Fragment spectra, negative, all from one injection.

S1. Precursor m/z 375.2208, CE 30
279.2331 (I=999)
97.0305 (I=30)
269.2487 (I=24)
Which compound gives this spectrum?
Ranked ion formulas (unconfirmed): C22H31O5- 0.20. It comes off at 662 s.

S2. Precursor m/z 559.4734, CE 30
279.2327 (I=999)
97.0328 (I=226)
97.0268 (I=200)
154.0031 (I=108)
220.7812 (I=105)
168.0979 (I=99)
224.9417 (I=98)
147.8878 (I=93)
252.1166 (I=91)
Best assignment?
Ion formula probably C36H63O4-. (p = 0.72). It comes off at 662 s.
Peak formulas, by exact mass: 279.2327 C18H31O2-

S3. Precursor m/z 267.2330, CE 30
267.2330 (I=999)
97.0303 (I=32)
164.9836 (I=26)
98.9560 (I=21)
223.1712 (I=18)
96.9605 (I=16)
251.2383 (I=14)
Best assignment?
C17H31O2-; most likely C17H32O2 as [M-H]-. No structure assigned. It comes off at 665 s.

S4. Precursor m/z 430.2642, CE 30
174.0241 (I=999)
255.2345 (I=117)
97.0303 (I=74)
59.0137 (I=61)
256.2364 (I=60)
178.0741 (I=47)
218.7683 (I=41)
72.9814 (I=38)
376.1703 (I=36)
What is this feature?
Low-mass fragments fit 97.0303 C5H5O2-, 59.0137 C2H3O2-. It comes off at 687 s.

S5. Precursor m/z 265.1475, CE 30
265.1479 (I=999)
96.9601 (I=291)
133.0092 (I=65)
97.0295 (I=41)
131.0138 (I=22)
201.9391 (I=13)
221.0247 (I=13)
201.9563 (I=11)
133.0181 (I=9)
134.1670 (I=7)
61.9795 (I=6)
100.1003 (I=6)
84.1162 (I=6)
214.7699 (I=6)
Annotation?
Ranked ion formulas (unconfirmed): C12H25O4S- 0.24. It comes off at 687 s.

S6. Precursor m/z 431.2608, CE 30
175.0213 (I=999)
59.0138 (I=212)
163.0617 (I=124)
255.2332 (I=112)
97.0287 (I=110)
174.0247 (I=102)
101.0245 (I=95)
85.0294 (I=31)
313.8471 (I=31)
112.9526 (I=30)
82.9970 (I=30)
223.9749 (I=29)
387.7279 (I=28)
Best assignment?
Low-mass fragments fit 101.0245 C4H5O3-, 59.0138 C2H3O2-. It comes off at 686 s.

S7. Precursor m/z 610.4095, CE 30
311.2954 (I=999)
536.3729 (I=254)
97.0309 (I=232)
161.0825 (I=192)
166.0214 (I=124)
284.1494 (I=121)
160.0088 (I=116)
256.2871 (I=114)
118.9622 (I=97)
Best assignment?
Likely the lipid LPC 20:0 (C28H58NO7P, [M+CH3COO]-). This scan alone may not settle the call. (p = 0.78). It comes off at 668 s.
Peak formulas, by exact mass: 161.0825 C7H13O4-; 284.1494 C14H22NO5-; 311.2954 C20H39O2-; 536.3729 C27H55NO7P-

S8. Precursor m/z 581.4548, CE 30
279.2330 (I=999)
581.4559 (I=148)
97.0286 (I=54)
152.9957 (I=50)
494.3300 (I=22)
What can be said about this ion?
Ion formula probably C36H62NaO4-. This ion alone may not settle the call. (p = 0.89). It comes off at 663 s.
Peak formulas, by exact mass: 97.0286 C5H5O2-; 279.2330 C18H31O2-; 581.4559 C36H62NaO4- (precursor)

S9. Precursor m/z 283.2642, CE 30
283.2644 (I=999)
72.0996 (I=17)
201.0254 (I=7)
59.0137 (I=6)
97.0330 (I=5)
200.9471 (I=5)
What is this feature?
Ion formula probably C18H35O2-. Possibly formed in the source. It comes off at 677 s.

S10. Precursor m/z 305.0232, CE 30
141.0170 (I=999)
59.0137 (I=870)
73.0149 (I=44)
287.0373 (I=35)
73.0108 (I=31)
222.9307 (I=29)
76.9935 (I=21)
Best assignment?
Probably not a sample metabolite as such: salt cluster ion, C8H12O8Na3-. (p = 0.96). It comes off at 678 s.

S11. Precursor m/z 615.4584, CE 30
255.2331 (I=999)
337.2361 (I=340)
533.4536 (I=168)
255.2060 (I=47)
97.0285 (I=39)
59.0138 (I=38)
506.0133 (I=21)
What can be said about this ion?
Ranked ion formulas (unconfirmed): C33H63N2O8- 0.32. It comes off at 682 s.

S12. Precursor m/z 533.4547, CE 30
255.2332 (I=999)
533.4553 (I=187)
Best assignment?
C32H62NaO4-; most likely C32H64O4 as [M+Na-2H]-. No structure assigned. This ion alone may not settle the call. (p = 0.70). It comes off at 682 s.
Peak formulas, by exact mass: 255.2332 C16H31O2-; 533.4553 C32H62NaO4- (precursor)

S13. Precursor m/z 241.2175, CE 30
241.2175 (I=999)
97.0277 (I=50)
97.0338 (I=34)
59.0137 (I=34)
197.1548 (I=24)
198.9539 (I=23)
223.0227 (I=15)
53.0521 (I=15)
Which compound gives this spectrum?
C15H29O2-; most likely C15H30O2 as [M-H]-. No structure assigned. It comes off at 677 s.

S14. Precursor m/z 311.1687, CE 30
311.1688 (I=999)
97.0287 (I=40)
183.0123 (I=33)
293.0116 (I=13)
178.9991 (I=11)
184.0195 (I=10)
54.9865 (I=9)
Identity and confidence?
Likely metal adduct ion. (p = 0.51). It comes off at 686 s.

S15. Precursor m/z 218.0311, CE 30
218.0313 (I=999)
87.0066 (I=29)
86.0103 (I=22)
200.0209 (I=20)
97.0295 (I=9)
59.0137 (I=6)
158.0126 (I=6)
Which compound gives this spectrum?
Neutral losses: H2O to 200.0209. Low-mass fragments fit 59.0137 C2H3O2-. It comes off at 686 s.

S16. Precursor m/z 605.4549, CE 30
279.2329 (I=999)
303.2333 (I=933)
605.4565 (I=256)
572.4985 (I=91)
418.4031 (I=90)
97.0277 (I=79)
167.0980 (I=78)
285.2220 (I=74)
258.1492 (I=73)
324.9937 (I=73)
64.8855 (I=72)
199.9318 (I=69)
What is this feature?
C38H62NaO4-; most likely C38H64O4 as [M+Na-2H]-. No structure assigned. This ion alone may not settle the call. (p = 0.73). It comes off at 666 s.
Peak formulas, by exact mass: 97.0277 C3H6NaO2-; 279.2329 C18H31O2-; 303.2333 C20H31O2-; 605.4565 C38H62NaO4- (precursor)

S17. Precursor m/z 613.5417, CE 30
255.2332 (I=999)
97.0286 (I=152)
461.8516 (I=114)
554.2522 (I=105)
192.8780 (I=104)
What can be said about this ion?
Ion formula probably C37H73O6-. Likely class: Glycerolipids. (p = 0.90). It comes off at 686 s.
Peak formulas, by exact mass: 97.0286 C5H5O2-; 255.2332 C16H31O2-

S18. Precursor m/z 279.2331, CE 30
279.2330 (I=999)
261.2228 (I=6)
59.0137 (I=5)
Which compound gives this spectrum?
Likely the lipid FA 18:2 (C18H32O2, [M-H]-). (p = 0.81). It comes off at 679 s.
Peak formulas, by exact mass: 59.0137 C2H3O2-; 261.2228 C18H29O-; 279.2330 C18H31O2- (precursor)

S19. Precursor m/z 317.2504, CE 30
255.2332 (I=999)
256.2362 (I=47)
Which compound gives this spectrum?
Ion formula probably C18H35O4-. What was isolated is the M+2 isotope of that ion. (p = 0.68). It comes off at 680 s.

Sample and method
Sample origin: Mus musculus
MS platform: Thermo Q Exactive Plus Orbitrap
Sample metadata: method: negative ionization, reversed phase lipidomics; time: 48 hours after transfection; material: Neuro2A cells; strain: N2A Piezo1 knockout cell line; chromatography: Reversed phase; Agilent InfinityLab Poroshell 120 EC-C18 (100 x 3mm,2.7um)
Title: Analysis of lipid profiles of N2A-Pz1-KO cells expressing tdTOMATO-vector (mock), TMEM120A, or TMEM120B
Repository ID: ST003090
